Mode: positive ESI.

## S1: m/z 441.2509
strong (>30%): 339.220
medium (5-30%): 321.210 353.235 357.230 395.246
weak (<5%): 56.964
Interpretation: Formula candidates: C20H43O6P2+, score 0.45; C21H37N4O4S+, score 0.09. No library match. Observed at 13.8 min.

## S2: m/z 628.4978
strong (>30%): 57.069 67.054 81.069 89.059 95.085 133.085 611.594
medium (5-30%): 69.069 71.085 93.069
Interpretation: Tentative composition C32H70NO10+. Observed at 13.8 min.
Fragment ions: 57.069 C4H9+; 67.054 C5H7+; 69.069 C5H9+; 71.085 C5H11+; 81.069 C6H9+; 89.059 C4H9O2+; 93.069 C7H9+; 95.085 C7H11+; 133.085 C6H13O3+
Chance of each structure for C32H66O10 [M+NH4]+: 0.39 CCCCCCCCCCCCCCOCCOCCOCCOCCOCCOCCOCCOCCOCCO; 0.61 other

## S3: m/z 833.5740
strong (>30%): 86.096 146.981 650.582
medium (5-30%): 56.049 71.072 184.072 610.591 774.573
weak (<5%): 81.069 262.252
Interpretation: By mass alone: 86.096 C5H12N+, 56.049 C3H6N+. No formula scored well. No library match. Observed at 13.9 min.

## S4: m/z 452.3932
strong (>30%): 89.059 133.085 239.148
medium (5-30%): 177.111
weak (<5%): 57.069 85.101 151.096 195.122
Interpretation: [M+NH4]+ of C24H50O6; probably CCCCCCCCCCCCCCOCCOCCOCCOCCOCCO or a near isomer. Likely class: Organooxygen compounds. Observed at 13.8 min.
Fragment ions: 151.096 C6H15O4+; 239.148 C10H23O6+
Chance of each structure for C24H50O6 [M+NH4]+: 0.75 CCCCCCCCCCCCCCOCCOCCOCCOCCOCCO; 0.25 other

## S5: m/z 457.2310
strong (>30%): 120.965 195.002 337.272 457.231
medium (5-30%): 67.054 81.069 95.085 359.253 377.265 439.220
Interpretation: The ion is C21H39NaO7P+. Observed at 14.0 min.

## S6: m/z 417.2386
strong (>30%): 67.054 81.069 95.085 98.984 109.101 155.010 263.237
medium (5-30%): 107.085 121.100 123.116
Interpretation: Tentative composition C21H38O6P+. Observed at 14.0 min.
Fragment ions: 67.054 C5H7+; 81.069 C6H9+; 95.085 C7H11+; 98.984 H4O4P+; 107.085 C8H11+; 109.101 C8H13+; 121.100 C9H13+; 123.116 C9H15+; 155.010 C3H8O5P+
Chance of each structure for C21H37O6P [M+H]+: 0.32 CPA(18:2(9Z,12Z)/0:0), CCCCCC=CCC=CCCCCCCCC(=O)OCC1COP(=O)(O)O1; 0.68 other

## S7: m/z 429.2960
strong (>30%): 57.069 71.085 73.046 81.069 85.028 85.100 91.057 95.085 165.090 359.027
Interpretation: Tentative composition C25H42NaO4+. The call may need more than this one scan. Observed at 13.8 min.
Fragment ions: 57.069 C4H9+; 71.085 C5H11+; 81.069 C6H9+; 85.028 C4H5O2+; 85.100 C6H13+; 95.085 C7H11+; 165.090 C10H13O2+

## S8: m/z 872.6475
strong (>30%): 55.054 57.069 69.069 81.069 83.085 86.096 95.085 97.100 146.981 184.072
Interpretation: Tentative composition C50H92NNaO7P+. This ion alone may not settle the call. Observed at 13.9 min.
Fragment ions: 55.054 C4H7+; 57.069 C4H9+; 69.069 C5H9+; 81.069 C6H9+; 83.085 C6H11+; 86.096 C5H12N+; 95.085 C7H11+; 97.100 C7H13+; 146.981 C2H5NaO4P+

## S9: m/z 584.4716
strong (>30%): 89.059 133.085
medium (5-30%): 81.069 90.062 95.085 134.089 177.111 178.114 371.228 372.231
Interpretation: Tentatively CCCCCCCCCCCCCCOCCOCCOCCOCCOCCOCCOCCOCCO or a related isomer (C30H62O9, [M+NH4]+). Observed at 13.8 min.
Fragment ions: 81.069 C6H9+; 89.059 C4H9O2+; 95.085 C7H11+; 133.085 C6H13O3+; 177.111 C8H17O4+
Chance of each structure for C30H62O9 [M+NH4]+: 0.57 CCCCCCCCCCCCCCOCCOCCOCCOCCOCCOCCOCCOCCO; 0.43 other

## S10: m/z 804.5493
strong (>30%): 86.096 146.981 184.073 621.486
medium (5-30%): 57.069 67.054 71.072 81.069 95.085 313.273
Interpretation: Ion C44H80NNaO8P+, likely [M+Na]+ of C44H80NO8P; structure open. Observed at 13.9 min.
Fragment ions: 57.069 C4H9+; 67.054 C5H7+; 81.069 C6H9+; 86.096 C5H12N+; 95.085 C7H11+; 146.981 C2H5NaO4P+

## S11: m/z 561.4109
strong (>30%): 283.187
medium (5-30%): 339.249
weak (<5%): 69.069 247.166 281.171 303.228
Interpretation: Tentative composition C32H58NaO6+. This scan alone may not settle the call. Observed at 14.0 min.
Fragment ions: 283.187 C14H28NaO4+; 339.249 C18H36NaO4+

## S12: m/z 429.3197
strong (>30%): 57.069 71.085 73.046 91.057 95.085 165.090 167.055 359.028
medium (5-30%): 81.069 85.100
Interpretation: Ion C24H45O6+, likely [M+H]+ of C24H44O6; structure open. Observed at 13.8 min.
Fragment ions: 57.069 C4H9+; 71.085 C5H11+; 81.069 C6H9+; 85.100 C6H13+; 95.085 C7H11+; 165.090 C10H13O2+
Chance of each structure for C24H44O6 [M+H]+: 0.36 Stearolac, CCCCCCCCCCCCCCCCCC(=O)OC(C)C(=O)OC(C)C(=O)O; 0.64 other

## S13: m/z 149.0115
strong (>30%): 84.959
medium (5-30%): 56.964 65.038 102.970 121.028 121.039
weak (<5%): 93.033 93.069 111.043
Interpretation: Probably not a sample metabolite as such: calcium adduct ion, CaC3H9O4+. This scan alone may not settle the call. Observed at 13.8 min.

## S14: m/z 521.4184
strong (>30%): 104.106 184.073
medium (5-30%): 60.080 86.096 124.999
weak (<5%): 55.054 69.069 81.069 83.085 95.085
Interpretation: By mass alone: 104.106 C5H14NO+, 86.096 C5H12N+, 60.080 C3H10N+. No formula scored well. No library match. Observed at 13.9 min.

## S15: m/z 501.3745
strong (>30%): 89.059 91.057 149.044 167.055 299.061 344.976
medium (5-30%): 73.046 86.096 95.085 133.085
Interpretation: By mass alone: 167.055 C6H7N4O2+, 133.085 C6H13O3+, 95.085 C7H11+, 89.059 C4H9O2+, 86.096 C5H12N+. No formula scored well. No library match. Observed at 13.8 min.

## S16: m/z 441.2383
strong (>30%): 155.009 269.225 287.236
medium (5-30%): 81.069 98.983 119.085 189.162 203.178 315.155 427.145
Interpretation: Tentatively the lipid LPA 20:4 (C23H39O7P, [M+H-H2O]+). This ion alone may not settle the call. Observed at 13.9 min.
Fragment ions: 81.069 C6H9+; 98.983 H4O4P+; 119.085 C9H11+; 155.009 C3H8O5P+; 189.162 C14H21+; 203.178 C15H23+; 269.225 C20H29+; 287.236 C20H31O+

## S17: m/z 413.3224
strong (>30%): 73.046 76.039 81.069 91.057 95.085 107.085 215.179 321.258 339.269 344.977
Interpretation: By mass alone: 107.085 C8H11+, 95.085 C7H11+, 81.069 C6H9+, 76.039 C2H6NO2+. No formula scored well. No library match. Observed at 13.8 min.

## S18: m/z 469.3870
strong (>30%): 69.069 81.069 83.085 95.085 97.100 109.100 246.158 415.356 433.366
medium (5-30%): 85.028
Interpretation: By mass alone: 109.100 C8H13+, 97.100 C7H13+, 95.085 C7H11+, 85.028 C4H5O2+, 83.085 C6H11+, 81.069 C6H9+, 69.069 C5H9+. No formula scored well. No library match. Observed at 14.0 min.

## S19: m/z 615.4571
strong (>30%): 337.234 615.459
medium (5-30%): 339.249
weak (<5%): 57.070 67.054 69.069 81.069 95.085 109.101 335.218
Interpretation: By mass alone: 109.101 C8H13+, 95.085 C7H11+, 81.069 C6H9+, 67.054 C5H7+. No formula scored well. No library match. Observed at 13.9 min.

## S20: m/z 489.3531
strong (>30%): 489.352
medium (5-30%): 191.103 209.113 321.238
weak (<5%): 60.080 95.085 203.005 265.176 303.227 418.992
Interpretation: Tentative composition C28H50NaO5+. May be an in-source fragment. Observed at 13.9 min.
Fragment ions: 95.085 C7H11+; 191.103 C10H16NaO2+; 209.113 C10H18NaO3+; 265.176 C14H26NaO3+; 303.227 C18H32NaO2+; 321.238 C18H34NaO3+; 489.352 C28H50NaO5+ precursor

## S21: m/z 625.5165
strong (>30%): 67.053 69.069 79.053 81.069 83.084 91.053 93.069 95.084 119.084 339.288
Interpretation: The ion is C41H69O4+. Observed at 13.9 min.
Fragment ions: 67.053 C5H7+; 69.069 C5H9+; 79.053 C6H7+; 81.069 C6H9+; 83.084 C6H11+; 91.053 C7H7+; 93.069 C7H9+; 95.084 C7H11+; 119.084 C9H11+

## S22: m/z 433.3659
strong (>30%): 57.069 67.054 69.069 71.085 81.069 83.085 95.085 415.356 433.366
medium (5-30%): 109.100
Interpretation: The ion is C28H49O3+. Observed at 14.0 min.
Fragment ions: 57.069 C4H9+; 67.054 C5H7+; 69.069 C5H9+; 71.085 C5H11+; 81.069 C6H9+; 83.085 C6H11+; 95.085 C7H11+; 109.100 C8H13+; 433.366 C28H49O3+ precursor

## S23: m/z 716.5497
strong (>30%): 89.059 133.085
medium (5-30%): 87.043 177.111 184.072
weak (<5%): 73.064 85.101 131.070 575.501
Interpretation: Ion C36H78NO12+, likely [M+NH4]+ of C36H74O12; structure open. Observed at 13.8 min.
Fragment ions: 87.043 C4H7O2+; 89.059 C4H9O2+; 133.085 C6H13O3+; 177.111 C8H17O4+
Chance of each structure for C36H74O12 [M+NH4]+: 0.46 CCCCCCCCCCCCCCOCCOCCOCCOCCOCCOCCOCCOCCOCCOCCOCCO; 0.54 other

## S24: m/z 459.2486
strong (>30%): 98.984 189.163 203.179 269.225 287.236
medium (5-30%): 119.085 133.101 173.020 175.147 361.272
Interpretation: The ion is C23H40O7P+. Observed at 13.9 min.
Fragment ions: 98.984 H4O4P+; 119.085 C9H11+; 133.101 C10H13+; 173.020 C3H10O6P+; 175.147 C13H19+; 189.163 C14H21+; 203.179 C15H23+

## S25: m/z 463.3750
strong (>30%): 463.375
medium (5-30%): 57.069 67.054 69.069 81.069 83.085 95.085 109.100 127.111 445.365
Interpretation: By mass alone: 127.111 C8H15O+, 109.100 C8H13+, 95.085 C7H11+, 83.085 C6H11+, 81.069 C6H9+, 69.069 C5H9+, 67.054 C5H7+, 57.069 C4H9+. No formula scored well. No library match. Observed at 14.0 min.

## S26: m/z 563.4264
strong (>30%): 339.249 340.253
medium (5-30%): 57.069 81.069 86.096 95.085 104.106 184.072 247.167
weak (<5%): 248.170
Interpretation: Tentative composition C32H60NaO6+. This ion alone may not settle the call. Some main peaks are unassigned, so the spectrum may be mixed. Observed at 13.8 min.

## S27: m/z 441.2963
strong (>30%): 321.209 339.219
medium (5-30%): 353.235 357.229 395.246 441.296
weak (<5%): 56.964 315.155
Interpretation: Tentative composition C26H42NaO4+. This scan alone may not settle the call. Some main peaks are unassigned, so the spectrum may be mixed. Observed at 13.8 min.

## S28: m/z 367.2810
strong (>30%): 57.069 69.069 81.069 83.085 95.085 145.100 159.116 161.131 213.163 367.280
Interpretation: By mass alone: 161.131 C12H17+, 159.116 C12H15+, 145.100 C11H13+, 95.085 C7H11+, 83.085 C6H11+, 81.069 C6H9+, 69.069 C5H9+, 57.069 C4H9+. No formula scored well. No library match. Observed at 14.0 min.

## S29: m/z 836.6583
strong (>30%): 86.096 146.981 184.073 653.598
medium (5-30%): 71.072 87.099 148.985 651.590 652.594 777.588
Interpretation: Tentative composition C46H92N3NaO6P+. This ion alone may not settle the call. Observed at 13.9 min.
Fragment ions: 86.096 C5H12N+; 146.981 C2H5NaO4P+

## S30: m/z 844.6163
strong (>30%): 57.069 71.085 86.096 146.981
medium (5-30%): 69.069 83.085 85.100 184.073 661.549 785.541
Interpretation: Likely the lipid PC O-40:5 (C48H88NO7P, [M+Na]+). This ion alone may not settle the call. Observed at 13.9 min.
Fragment ions: 57.069 C4H9+; 69.069 C5H9+; 71.085 C5H11+; 83.085 C6H11+; 85.100 C6H13+; 86.096 C5H12N+; 146.981 C2H5NaO4P+; 785.541 C45H79NaO7P+

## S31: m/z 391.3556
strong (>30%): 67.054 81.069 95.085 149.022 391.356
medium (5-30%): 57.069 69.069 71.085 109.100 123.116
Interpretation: The ion is C26H47O2+. Observed at 13.9 min.
Fragment ions: 57.069 C4H9+; 67.054 C5H7+; 69.069 C5H9+; 71.085 C5H11+; 81.069 C6H9+; 95.085 C7H11+; 109.100 C8H13+; 123.116 C9H15+; 391.356 C26H47O2+ precursor

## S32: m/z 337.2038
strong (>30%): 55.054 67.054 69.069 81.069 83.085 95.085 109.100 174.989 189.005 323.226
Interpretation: Probably not a sample metabolite as such: calcium adduct ion, CaC15H36NO2Cl+. Observed at 13.9 min.

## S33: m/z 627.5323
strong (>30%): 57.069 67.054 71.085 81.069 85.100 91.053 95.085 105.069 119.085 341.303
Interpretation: Tentative composition C41H71O4+. Observed at 14.0 min.
Fragment ions: 57.069 C4H9+; 67.054 C5H7+; 71.085 C5H11+; 81.069 C6H9+; 85.100 C6H13+; 91.053 C7H7+; 95.085 C7H11+; 105.069 C8H9+; 119.085 C9H11+; 341.303 C21H41O3+

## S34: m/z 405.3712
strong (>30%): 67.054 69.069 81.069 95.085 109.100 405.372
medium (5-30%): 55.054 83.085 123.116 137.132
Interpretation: Formula candidates: C27H49O2+, score 0.89. Under C27H49O2+: peaks explained: 137.132 C10H17+, 123.116 C9H15+, 109.100 C8H13+, 95.085 C7H11+, 83.085 C6H11+, 81.069 C6H9+, 69.069 C5H9+, 67.054 C5H7+, 55.054 C4H7+. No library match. Observed at 13.9 min.

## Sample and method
Organism or sample type: Homo sapiens
MS platform: Orbitrap Fusion Lumos
Method: C18 HSS T3, positive mode
Group: suite 1 material C
Material: plasma (NIST RM 8231 suite)
Extract: cold ethanol protein precipitation
Dataset: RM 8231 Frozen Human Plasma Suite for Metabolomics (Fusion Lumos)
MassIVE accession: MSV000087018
